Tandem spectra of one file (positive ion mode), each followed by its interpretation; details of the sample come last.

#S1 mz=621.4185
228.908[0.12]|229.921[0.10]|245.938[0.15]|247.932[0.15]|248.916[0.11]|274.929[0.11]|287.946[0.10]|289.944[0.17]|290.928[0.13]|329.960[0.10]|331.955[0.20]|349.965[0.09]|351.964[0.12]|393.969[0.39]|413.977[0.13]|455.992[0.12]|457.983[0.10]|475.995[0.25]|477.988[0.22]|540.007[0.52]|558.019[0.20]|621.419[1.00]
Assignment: Best ion formula, uncertain: C30H62NaO11+. Another ion of the same compound would help confirm this. Some main peaks are unassigned, so the spectrum may be mixed. Retention 5.1 min.

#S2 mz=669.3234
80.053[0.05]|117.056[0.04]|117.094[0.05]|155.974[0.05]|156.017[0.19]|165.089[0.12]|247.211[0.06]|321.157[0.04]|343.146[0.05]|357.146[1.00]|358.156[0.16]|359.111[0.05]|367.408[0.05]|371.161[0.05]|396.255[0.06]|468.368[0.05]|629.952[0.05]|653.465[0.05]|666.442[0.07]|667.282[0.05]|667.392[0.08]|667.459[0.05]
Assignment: Best ion formula, uncertain: C35H50NaO11+. Another ion of the same compound would help confirm this. Estimated probability 0.67. Retention 5.4 min.
Peaks: 165.089 = C10H13O2+

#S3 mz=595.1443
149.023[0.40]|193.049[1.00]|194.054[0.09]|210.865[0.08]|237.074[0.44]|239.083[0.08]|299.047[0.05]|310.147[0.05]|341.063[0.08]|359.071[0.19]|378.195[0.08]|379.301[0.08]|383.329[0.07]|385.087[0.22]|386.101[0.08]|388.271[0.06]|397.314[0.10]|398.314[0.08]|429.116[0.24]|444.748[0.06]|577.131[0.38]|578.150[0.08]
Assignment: Likely formula C30H26O13 ([M+H]+, ion C30H27O13+). Estimated probability 0.73. Retention 5.1 min.
Ranked candidates for C30H26O13 [M+H]+: O=C(O)c1ccc(C(=O)OCCOC(=O)c2ccc(C(=O)OCCOC(=O)c3ccc(C(=O)OCCO)cc3)cc2)cc1 0.39; O=C(O)c1ccc(C(=O)OCCOCCOCCOC(=O)c2ccc(C(=O)OC(=O)c3cccc(C(=O)O)c3)cc2)cc1 0.05; something else 0.56
Peaks: 149.023 = C8H5O3+; 193.049 = C10H9O4+; 237.074 = C12H13O5+; 239.083 = C19H11+; 341.063 = C18H13O7+; 359.071 = C18H15O8+; 385.087 = C20H17O8+; 429.116 = C22H21O9+ loss of C8H6O4; 577.131 = C30H25O12+ loss of H2O

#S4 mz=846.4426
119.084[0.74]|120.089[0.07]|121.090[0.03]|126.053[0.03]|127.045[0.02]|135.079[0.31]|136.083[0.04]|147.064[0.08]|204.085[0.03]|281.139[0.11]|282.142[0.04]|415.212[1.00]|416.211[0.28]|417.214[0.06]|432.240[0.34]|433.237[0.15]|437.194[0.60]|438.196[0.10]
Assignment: Best ion formula, uncertain: C48H64NO12+. Another ion of the same compound would help confirm this. Estimated probability 0.69. Retention 5.2 min.
Peaks: 119.084 = C9H11+; 135.079 = C9H11O+; 147.064 = C6H11O4+; 416.211 = C16H34NO11+; 432.240 = C17H38NO11+

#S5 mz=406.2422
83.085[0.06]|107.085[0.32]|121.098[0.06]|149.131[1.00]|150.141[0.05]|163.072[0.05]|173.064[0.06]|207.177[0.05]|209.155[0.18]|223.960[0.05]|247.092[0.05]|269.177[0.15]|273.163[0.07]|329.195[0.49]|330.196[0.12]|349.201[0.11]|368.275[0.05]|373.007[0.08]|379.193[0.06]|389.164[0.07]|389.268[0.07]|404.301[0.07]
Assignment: Likely formula C19H32O8 ([M+NH4]+, ion C19H36NO8+). This scan alone may not settle the call. Estimated probability 0.88. Retention 5.3 min.
Peaks: 83.085 = C6H11+; 107.085 = C8H11+; 149.131 = C11H17+; 329.195 = C17H29O6+ loss of C2H7NO2

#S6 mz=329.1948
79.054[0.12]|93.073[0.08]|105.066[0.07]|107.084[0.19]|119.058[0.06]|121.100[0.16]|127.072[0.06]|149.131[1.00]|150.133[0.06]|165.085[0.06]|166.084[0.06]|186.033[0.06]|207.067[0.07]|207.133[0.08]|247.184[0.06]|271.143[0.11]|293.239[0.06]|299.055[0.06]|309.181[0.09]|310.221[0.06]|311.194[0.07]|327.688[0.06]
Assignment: Likely formula C17H28O6 ([M+H]+, ion C17H29O6+). This scan alone may not settle the call. Estimated probability 0.75. Retention 5.3 min.
Peaks: 79.054 = C6H7+; 107.084 = C8H11+; 121.100 = C9H13+; 149.131 = C11H17+ loss of C6H12O6

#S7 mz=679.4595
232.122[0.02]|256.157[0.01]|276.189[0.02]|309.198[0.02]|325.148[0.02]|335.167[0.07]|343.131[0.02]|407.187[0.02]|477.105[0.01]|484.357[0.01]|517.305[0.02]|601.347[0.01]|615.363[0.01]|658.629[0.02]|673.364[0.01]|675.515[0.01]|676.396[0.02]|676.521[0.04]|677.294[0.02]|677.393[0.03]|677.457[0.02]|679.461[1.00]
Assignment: Best ion formula, uncertain: C33H68NaO12+. Another ion of the same compound would help confirm this. Retention 5.4 min.

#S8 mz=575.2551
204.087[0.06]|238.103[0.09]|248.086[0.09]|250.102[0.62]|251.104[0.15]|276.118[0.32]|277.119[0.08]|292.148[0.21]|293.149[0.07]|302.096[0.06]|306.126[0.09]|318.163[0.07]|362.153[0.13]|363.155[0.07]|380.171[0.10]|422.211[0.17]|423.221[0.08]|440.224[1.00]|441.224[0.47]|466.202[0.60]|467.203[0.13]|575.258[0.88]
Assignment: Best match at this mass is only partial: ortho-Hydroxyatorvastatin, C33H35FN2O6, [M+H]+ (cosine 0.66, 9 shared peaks). No confident formula. Retention 5.2 min.

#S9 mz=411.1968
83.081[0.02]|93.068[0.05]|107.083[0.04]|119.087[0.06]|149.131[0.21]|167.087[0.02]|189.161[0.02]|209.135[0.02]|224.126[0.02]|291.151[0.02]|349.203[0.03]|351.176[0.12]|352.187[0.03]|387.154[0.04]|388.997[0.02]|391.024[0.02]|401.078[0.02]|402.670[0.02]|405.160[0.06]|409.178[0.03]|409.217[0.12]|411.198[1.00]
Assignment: Best ion formula, uncertain: C19H32NaO8+. This scan alone may not settle the call. Retention 5.3 min.

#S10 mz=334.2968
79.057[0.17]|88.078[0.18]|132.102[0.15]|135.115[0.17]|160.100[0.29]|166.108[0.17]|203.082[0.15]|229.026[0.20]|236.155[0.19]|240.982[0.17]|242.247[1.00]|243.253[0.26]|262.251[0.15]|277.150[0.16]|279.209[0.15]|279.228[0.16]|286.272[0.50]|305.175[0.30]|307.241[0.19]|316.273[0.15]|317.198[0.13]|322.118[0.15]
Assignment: Best ion formula, uncertain: C18H40NO4+. This scan alone may not settle the call. Retention 5.2 min.

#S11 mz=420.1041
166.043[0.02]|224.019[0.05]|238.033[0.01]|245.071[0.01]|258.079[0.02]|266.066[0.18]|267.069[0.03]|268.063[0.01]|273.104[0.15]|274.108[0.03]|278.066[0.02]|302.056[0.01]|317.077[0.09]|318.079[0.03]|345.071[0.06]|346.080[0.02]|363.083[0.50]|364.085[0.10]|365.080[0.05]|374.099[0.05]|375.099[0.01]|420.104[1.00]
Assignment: Reads as iron adduct ion (FeC16H28O9+). Estimated probability 0.66. Retention 5.1 min.

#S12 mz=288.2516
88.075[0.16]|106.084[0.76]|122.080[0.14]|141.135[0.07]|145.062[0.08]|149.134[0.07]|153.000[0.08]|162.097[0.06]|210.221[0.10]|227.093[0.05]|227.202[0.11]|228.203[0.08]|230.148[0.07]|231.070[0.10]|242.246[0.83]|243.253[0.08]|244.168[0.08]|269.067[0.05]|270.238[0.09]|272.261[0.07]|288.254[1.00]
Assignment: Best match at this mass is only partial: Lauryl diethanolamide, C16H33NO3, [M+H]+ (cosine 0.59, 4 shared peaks). Tentative formulas, best first: C16H34NO3+ (score 0.92, explains 49%). Top candidate: [M+H]+ of C16H33NO3. If C16H34NO3+: main product ions: 270.238 C16H32NO2+, 242.246 C15H32NO+, 210.221 C14H28N+, 122.080 C4H12NO3+, 106.084 C4H12NO2+, 88.075 C4H10NO+. Mass differences fit H2O to 270.238, CH2O2 to 242.246. Retention 5.3 min.

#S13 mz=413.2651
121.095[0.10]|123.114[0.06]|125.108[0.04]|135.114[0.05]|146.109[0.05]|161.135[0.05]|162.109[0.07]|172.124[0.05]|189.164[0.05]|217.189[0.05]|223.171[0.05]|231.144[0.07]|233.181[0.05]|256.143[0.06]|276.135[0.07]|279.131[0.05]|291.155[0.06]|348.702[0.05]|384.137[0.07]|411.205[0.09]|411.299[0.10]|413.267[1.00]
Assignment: Best ion formula, uncertain: C24H38NaO4+. This scan alone may not settle the call. Retention 5.2 min.

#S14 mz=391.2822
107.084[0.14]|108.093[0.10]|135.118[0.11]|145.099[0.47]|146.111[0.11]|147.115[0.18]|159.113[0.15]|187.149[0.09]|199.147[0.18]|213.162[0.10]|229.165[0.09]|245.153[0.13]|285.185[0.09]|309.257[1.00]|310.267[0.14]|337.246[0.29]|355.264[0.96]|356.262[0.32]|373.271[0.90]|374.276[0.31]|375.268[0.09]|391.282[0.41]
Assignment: Tentatively 12-Ketolithocholic acid, CC(CCC(=O)O)C1CCC2C3CCC4CC(O)CCC4(C)C3CC(=O)C12C (C24H38O4, [M+H]+). Likely class: Steroids and steroid derivatives. Estimated probability 0.57. Retention 5.1 min.
Ranked candidates for C24H38O4 [M+H]+: 12-Ketolithocholic acid, CC(CCC(=O)O)C1CCC2C3CCC4CC(O)CCC4(C)C3CC(=O)C12C 0.57; CC(CCC(=O)O)C1CCC2C3CCC4CCCCC4(C)C3C(=O)C(O)C12C 0.07; 3beta-Hydroxy-11-oxo-5beta-cholan-24-oic Acid, CC(CCC(=O)O)C1CCC2C3CCC4CC(O)CCC4(C)C3C(=O)CC12C 0.04; 3a,7k-chenodeoxy-cholic-acid, CC(CCC(=O)O)C1CCC2C3C(=O)CC4CC(O)CCC4(C)C3CCC12C 0.04; 7beta-Hydroxy-12-oxo-5beta-cholan-24-oic Acid, CC(CCC(=O)O)C1CCC2C3C(O)CC4CCCCC4(C)C3CC(=O)C12C 0.04; something else 0.24
Peaks: 107.084 = C8H11+; 145.099 = C11H13+; 147.115 = C11H15+; 199.147 = C15H19+ loss of C9H20O4; 213.162 = C16H21+ loss of C8H18O4; 245.153 = C16H21O2+ loss of C8H18O2; 309.257 = C23H33+ loss of CH6O4; 337.246 = C24H33O+ loss of 3 H2O; 373.271 = C24H37O3+ loss of H2O; 391.282 = C24H39O4+ (precursor)

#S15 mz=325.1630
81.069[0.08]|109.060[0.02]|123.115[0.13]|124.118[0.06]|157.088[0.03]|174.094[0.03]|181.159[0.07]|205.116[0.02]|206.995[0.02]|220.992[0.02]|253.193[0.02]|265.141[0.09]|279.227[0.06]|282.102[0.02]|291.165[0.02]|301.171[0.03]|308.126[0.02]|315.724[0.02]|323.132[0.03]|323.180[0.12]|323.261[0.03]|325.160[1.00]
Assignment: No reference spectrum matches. No confident formula. Mass differences fit C2H4O2 to 265.141. Retention 5.1 min.

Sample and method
Organism: Homo sapiens
MS platform: maXis
Study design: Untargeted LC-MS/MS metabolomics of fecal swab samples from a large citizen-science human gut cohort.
Clinical group: unhealthy (not otherwise specified)
Extract: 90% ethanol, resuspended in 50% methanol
Material: feces
Title: AmericanGut3K dataset
